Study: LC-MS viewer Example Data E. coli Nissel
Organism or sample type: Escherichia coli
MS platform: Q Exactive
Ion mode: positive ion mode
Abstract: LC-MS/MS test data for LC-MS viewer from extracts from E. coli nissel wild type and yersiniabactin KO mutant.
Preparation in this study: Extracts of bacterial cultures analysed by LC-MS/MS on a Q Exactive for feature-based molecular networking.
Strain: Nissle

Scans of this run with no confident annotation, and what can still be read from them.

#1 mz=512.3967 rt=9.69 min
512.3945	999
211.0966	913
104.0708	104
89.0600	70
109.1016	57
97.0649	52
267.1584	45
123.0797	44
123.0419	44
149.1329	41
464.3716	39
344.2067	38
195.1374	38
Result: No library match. Candidate ion formulas, none certain: C29H54NO6+, score 0.42. Low-mass fragments fit 109.1016 C8H13+, 104.0708 C4H10NO2+, 97.0649 C6H9O+, 89.0600 C4H9O2+.

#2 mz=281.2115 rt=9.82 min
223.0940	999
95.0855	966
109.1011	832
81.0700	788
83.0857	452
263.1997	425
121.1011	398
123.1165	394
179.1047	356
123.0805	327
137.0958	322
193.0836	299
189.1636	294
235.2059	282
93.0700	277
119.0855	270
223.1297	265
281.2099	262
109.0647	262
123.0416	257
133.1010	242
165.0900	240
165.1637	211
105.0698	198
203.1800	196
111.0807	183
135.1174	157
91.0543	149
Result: The ion is C17H29O3+.
Peak assignments: 281.2099 = C17H29O3+ precursor; 263.1997 = C17H27O2+ loss of H2O; 235.2059 = C16H27O+ loss of CH2O2; 203.1800 = C15H23+ loss of C2H6O3; 189.1636 = C14H21+ loss of C3H8O3; 165.1637 = C12H21+; 137.0958 = C9H13O+; 135.1174 = C10H15+; 133.1010 = C10H13+; 123.1165 = C9H15+; 123.0805 = C8H11O+; 121.1011 = C9H13+; 119.0855 = C9H11+; 111.0807 = C7H11O+; 109.1011 = C8H13+; 109.0647 = C7H9O+; 105.0698 = C8H9+; 95.0855 = C7H11+; 93.0700 = C7H9+; 91.0543 = C7H7+; 83.0857 = C6H11+; 81.0700 = C6H9+

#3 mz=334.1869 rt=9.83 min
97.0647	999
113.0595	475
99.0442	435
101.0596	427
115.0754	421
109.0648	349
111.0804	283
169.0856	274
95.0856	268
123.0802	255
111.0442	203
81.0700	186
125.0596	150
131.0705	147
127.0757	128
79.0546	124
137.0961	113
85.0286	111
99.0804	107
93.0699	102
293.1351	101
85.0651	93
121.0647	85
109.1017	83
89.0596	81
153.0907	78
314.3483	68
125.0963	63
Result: C15H28NO7+; most likely C15H24O7 as [M+NH4]+. No structure assigned.
Peak assignments: 169.0856 = C9H13O3+; 153.0907 = C9H13O2+; 137.0961 = C9H13O+; 131.0705 = C6H11O3+; 127.0757 = C7H11O2+; 125.0963 = C8H13O+; 125.0596 = C7H9O2+; 123.0802 = C8H11O+; 121.0647 = C8H9O+; 115.0754 = C6H11O2+; 113.0595 = C6H9O2+; 111.0804 = C7H11O+; 111.0442 = C6H7O2+; 109.1017 = C8H13+; 109.0648 = C7H9O+; 101.0596 = C5H9O2+; 99.0804 = C6H11O+; 99.0442 = C5H7O2+; 97.0647 = C6H9O+; 95.0856 = C7H11+; 93.0699 = C7H9+; 89.0596 = C4H9O2+; 85.0651 = C5H9O+; 85.0286 = C4H5O2+; 81.0700 = C6H9+; 79.0546 = C6H7+

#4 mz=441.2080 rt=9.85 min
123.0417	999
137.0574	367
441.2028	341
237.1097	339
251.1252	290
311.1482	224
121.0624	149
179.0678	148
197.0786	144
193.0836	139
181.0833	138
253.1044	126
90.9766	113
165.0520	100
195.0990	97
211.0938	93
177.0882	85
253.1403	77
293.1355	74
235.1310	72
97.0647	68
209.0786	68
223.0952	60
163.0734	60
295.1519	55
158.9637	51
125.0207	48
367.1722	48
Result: C20H34NaO9+; most likely C20H34O9 as [M+Na]+. No structure assigned.
Peak assignments: 367.1722 = C17H28NaO7+ loss of C3H6O2; 295.1519 = C14H24NaO5+; 293.1355 = C14H22NaO5+; 253.1403 = C12H22NaO4+; 253.1044 = C11H18NaO5+; 251.1252 = C12H20NaO4+; 237.1097 = C11H18NaO4+; 235.1310 = C12H20NaO3+; 223.0952 = C10H16NaO4+; 211.0938 = C9H16NaO4+; 209.0786 = C9H14NaO4+; 197.0786 = C8H14NaO4+; 195.0990 = C9H16NaO3+; 193.0836 = C9H14NaO3+; 181.0833 = C8H14NaO3+; 179.0678 = C8H12NaO3+; 177.0882 = C9H14NaO2+; 165.0520 = C7H10NaO3+; 163.0734 = C8H12NaO2+; 137.0574 = C6H10NaO2+; 125.0207 = C4H6NaO3+; 123.0417 = C5H8NaO2+; 121.0624 = C6H10NaO+; 97.0647 = C6H9O+

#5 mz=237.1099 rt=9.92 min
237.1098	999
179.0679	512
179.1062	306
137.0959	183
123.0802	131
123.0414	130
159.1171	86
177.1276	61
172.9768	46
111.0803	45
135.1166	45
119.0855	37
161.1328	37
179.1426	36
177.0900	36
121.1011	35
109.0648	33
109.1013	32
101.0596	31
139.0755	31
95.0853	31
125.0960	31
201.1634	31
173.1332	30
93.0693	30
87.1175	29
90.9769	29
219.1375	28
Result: C11H18NaO4+; most likely C11H18O4 as [M+Na]+. No structure assigned.
Peak assignments: 237.1098 = C11H18NaO4+ precursor; 179.1062 = C11H15O2+ loss of H3NaO2; 179.0679 = C8H12NaO3+ loss of C3H6O; 139.0755 = C8H11O2+ loss of C3H7NaO2; 137.0959 = C9H13O+; 135.1166 = C10H15+; 125.0960 = C8H13O+; 123.0802 = C8H11O+; 123.0414 = C5H8NaO2+; 121.1011 = C9H13+; 119.0855 = C9H11+; 111.0803 = C7H11O+; 109.1013 = C8H13+; 109.0648 = C7H9O+; 101.0596 = C5H9O2+; 95.0853 = C7H11+; 93.0693 = C7H9+; 87.1175 = C6H15+

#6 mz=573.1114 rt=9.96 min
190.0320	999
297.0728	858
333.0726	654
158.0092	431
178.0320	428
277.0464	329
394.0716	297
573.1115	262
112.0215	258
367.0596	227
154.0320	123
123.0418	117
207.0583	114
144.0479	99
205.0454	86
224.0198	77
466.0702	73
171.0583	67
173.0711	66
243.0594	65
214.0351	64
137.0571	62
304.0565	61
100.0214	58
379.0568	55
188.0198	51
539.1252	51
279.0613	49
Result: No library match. Candidate ion formulas, none certain: C33H21N2O6S+, score 0.09.

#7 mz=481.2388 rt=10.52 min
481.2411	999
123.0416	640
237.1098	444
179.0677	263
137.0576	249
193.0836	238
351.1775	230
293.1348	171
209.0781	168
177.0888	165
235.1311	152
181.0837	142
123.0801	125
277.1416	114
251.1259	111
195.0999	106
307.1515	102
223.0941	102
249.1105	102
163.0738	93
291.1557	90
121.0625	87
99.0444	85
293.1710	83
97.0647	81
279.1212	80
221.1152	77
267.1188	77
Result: C23H38NaO9+; most likely C23H38O9 as [M+Na]+. No structure assigned.
Peak assignments: 481.2411 = C23H38NaO9+ precursor; 351.1775 = C17H28NaO6+; 307.1515 = C15H24NaO5+; 293.1710 = C15H26NaO4+; 293.1348 = C14H22NaO5+; 291.1557 = C15H24NaO4+; 279.1212 = C13H20NaO5+; 277.1416 = C14H22NaO4+; 251.1259 = C12H20NaO4+; 249.1105 = C12H18NaO4+; 237.1098 = C11H18NaO4+; 235.1311 = C12H20NaO3+; 223.0941 = C10H16NaO4+; 221.1152 = C11H18NaO3+; 209.0781 = C9H14NaO4+; 195.0999 = C9H16NaO3+; 193.0836 = C9H14NaO3+; 181.0837 = C8H14NaO3+; 179.0677 = C8H12NaO3+; 177.0888 = C9H14NaO2+; 163.0738 = C8H12NaO2+; 137.0576 = C6H10NaO2+; 123.0801 = C8H11O+; 123.0416 = C5H8NaO2+; 121.0625 = C6H10NaO+; 99.0444 = C5H7O2+; 97.0647 = C6H9O+

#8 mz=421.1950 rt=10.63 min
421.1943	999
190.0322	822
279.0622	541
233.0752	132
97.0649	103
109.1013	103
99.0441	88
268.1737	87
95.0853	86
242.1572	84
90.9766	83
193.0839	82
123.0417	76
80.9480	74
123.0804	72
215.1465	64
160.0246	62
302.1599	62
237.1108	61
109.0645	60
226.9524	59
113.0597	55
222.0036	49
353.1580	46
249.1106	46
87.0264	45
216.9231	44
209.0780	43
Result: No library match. Formula: undetermined. Low-mass fragments fit 123.0804 C8H11O+, 113.0597 C6H9O2+, 109.1013 C8H13+, 99.0441 C5H7O2+, 97.0649 C6H9O+, 95.0853 C7H11+.

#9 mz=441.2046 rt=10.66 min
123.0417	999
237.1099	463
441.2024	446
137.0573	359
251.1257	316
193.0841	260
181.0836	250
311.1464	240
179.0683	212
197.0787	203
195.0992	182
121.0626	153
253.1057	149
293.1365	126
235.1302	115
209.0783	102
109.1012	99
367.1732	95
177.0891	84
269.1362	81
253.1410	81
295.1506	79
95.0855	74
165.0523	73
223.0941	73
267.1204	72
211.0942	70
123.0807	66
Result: Likely magnesium adduct ion: MgC17H34N2O8Na+.

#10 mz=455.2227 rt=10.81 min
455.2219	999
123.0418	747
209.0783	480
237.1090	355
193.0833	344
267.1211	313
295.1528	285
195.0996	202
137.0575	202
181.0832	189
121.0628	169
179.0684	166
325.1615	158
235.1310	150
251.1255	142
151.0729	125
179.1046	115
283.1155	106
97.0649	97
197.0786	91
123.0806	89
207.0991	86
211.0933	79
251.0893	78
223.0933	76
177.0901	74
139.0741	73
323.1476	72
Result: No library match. Candidate ion formulas, none certain: C25H36NaO4S+, score 0.09. Low-mass fragments fit 123.0806 C8H11O+, 97.0649 C6H9O+.

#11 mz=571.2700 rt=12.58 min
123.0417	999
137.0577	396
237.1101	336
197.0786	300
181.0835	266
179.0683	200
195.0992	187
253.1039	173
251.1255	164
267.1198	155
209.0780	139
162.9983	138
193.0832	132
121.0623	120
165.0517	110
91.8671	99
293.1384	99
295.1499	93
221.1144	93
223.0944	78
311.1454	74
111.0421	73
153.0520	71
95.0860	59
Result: C26H44NaO12+; most likely C26H44O12 as [M+Na]+. No structure assigned.
Peak assignments: 311.1454 = C14H24NaO6+; 293.1384 = C16H21O5+; 267.1198 = C12H20NaO5+; 253.1039 = C11H18NaO5+; 251.1255 = C12H20NaO4+; 237.1101 = C11H18NaO4+; 223.0944 = C10H16NaO4+; 221.1144 = C11H18NaO3+; 209.0780 = C9H14NaO4+; 197.0786 = C8H14NaO4+; 195.0992 = C9H16NaO3+; 193.0832 = C9H14NaO3+; 181.0835 = C8H14NaO3+; 179.0683 = C8H12NaO3+; 165.0517 = C7H10NaO3+; 153.0520 = C6H10NaO3+; 137.0577 = C6H10NaO2+; 123.0417 = C5H8NaO2+; 121.0623 = C6H10NaO+; 111.0421 = C4H8NaO2+; 95.0860 = C7H11+

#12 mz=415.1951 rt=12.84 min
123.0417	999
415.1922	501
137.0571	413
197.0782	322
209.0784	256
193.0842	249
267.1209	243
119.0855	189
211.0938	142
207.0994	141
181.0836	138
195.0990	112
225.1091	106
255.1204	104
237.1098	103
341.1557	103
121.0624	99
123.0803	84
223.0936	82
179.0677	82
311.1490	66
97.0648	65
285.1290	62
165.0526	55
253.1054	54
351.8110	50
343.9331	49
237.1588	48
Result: Best ion formula, uncertain: C18H32NaO9+. Another ion of the same compound would help confirm this.
Peak assignments: 415.1922 = C18H32NaO9+ precursor; 341.1557 = C15H26NaO7+ loss of C3H6O2; 311.1490 = C16H23O6+; 267.1209 = C12H20NaO5+; 255.1204 = C11H20NaO5+; 253.1054 = C11H18NaO5+; 237.1098 = C11H18NaO4+; 225.1091 = C10H18NaO4+; 223.0936 = C10H16NaO4+; 211.0938 = C9H16NaO4+; 209.0784 = C9H14NaO4+; 207.0994 = C10H16NaO3+; 197.0782 = C8H14NaO4+; 195.0990 = C9H16NaO3+; 193.0842 = C9H14NaO3+; 181.0836 = C8H14NaO3+; 179.0677 = C8H12NaO3+; 165.0526 = C7H10NaO3+; 137.0571 = C6H10NaO2+; 123.0803 = C8H11O+; 123.0417 = C5H8NaO2+; 121.0624 = C6H10NaO+; 119.0855 = C9H11+; 97.0648 = C6H9O+

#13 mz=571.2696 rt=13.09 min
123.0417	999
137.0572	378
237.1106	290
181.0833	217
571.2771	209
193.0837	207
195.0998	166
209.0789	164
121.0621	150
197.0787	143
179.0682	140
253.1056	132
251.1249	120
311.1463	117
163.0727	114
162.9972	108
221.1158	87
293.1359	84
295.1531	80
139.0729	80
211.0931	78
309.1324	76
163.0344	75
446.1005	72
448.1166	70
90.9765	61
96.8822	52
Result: C26H44NaO12+; most likely C26H44O12 as [M+Na]+. No structure assigned.
Peak assignments: 571.2771 = C26H44NaO12+ precursor; 311.1463 = C14H24NaO6+; 293.1359 = C14H22NaO5+; 253.1056 = C11H18NaO5+; 251.1249 = C12H20NaO4+; 237.1106 = C11H18NaO4+; 221.1158 = C11H18NaO3+; 209.0789 = C9H14NaO4+; 197.0787 = C8H14NaO4+; 195.0998 = C9H16NaO3+; 193.0837 = C9H14NaO3+; 181.0833 = C8H14NaO3+; 179.0682 = C8H12NaO3+; 163.0727 = C8H12NaO2+; 139.0729 = C6H12NaO2+; 137.0572 = C6H10NaO2+; 123.0417 = C5H8NaO2+; 121.0621 = C6H10NaO+

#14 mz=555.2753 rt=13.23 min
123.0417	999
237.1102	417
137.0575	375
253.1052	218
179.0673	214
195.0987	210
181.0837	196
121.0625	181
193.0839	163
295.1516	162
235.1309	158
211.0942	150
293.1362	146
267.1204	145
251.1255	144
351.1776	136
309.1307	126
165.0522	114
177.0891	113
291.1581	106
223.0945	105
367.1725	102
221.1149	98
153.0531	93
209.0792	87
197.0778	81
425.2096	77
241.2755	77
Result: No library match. Candidate ion formulas, none certain: C26H44NaO11+, score 0.10.

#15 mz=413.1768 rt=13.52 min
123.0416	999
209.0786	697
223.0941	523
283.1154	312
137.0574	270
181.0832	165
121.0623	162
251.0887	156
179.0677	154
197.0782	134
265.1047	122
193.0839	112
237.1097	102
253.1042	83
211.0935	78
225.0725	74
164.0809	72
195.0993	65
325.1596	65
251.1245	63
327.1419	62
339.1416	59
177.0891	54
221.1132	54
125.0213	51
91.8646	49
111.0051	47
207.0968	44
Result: C18H30NaO9+; most likely C18H30O9 as [M+Na]+. No structure assigned.
Peak assignments: 339.1416 = C15H24NaO7+ loss of C3H6O2; 327.1419 = C14H24NaO7+ loss of C4H6O2; 283.1154 = C12H20NaO6+; 265.1047 = C12H18NaO5+; 253.1042 = C11H18NaO5+; 251.1245 = C12H20NaO4+; 251.0887 = C11H16NaO5+; 237.1097 = C11H18NaO4+; 225.0725 = C9H14NaO5+; 223.0941 = C10H16NaO4+; 211.0935 = C9H16NaO4+; 209.0786 = C9H14NaO4+; 197.0782 = C8H14NaO4+; 195.0993 = C9H16NaO3+; 193.0839 = C9H14NaO3+; 181.0832 = C8H14NaO3+; 179.0677 = C8H12NaO3+; 177.0891 = C9H14NaO2+; 137.0574 = C6H10NaO2+; 125.0213 = C4H6NaO3+; 123.0416 = C5H8NaO2+; 121.0623 = C6H10NaO+; 111.0051 = C3H4NaO3+
